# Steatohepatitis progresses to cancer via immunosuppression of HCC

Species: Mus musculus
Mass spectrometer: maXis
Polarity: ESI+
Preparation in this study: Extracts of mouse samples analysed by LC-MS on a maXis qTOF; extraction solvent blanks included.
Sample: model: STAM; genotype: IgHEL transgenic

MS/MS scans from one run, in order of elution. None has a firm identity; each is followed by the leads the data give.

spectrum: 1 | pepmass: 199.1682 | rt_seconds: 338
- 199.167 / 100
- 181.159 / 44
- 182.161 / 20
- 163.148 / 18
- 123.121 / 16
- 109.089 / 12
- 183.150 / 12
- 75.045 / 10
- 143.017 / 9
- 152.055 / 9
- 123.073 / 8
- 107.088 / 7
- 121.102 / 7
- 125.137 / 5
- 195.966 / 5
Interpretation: C12H23O2+; most likely C12H22O2 as [M+H]+. No structure assigned.

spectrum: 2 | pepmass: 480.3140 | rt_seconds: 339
- 480.312 / 100 C27H46NO4S+ (precursor)
- 462.303 / 96 C27H44NO3S+ (H2O lost)
- 335.188 / 92
- 353.197 / 80
- 464.319 / 42
- 335.232 / 41
- 444.292 / 38 C27H42NO2S+ (2 H2O lost)
- 75.028 / 32
- 463.308 / 28
- 92.054 / 27
- 446.306 / 23
- 209.132 / 19 C16H17+
- 199.146 / 18 C15H19+
- 354.248 / 18
- 317.229 / 17 C21H33S+
- 336.193 / 17
- 353.247 / 15
- 478.325 / 15
- 477.296 / 14
- 317.180 / 14
- 243.138 / 13 C16H19O2+
- 161.131 / 13 C12H17+
- 426.281 / 11 C27H40NOS+ (3 H2O lost)
- 336.238 / 11
- 354.209 / 11 C19H32NO3S+
- 355.264 / 10
- 443.274 / 10
- 445.301 / 10
Interpretation: [M+H]+ of C27H45NO4S; a weak lead is CSCCNC(=O)CCC(C)C1CCC2C3C(=O)CC4CC(O)CCC4(C)C3CC(O)C12C or something close to it. Likely class: Steroids and steroid derivatives.
Ranked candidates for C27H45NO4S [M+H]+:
  CSCCNC(=O)CCC(C)C1CCC2C3C(=O)CC4CC(O)CCC4(C)C3CC(O)C12C (42%)
  not listed (58%)

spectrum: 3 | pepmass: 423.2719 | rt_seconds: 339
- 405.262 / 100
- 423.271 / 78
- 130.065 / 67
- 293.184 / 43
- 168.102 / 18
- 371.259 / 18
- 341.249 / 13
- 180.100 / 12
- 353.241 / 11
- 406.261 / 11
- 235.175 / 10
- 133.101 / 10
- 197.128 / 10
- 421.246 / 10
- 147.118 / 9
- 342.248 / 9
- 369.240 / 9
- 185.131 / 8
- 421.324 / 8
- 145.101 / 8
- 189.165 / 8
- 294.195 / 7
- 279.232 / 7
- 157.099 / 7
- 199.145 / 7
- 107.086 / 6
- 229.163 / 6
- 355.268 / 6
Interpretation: Composition C24H39O6+; not identified further. This scan alone may not settle the call.
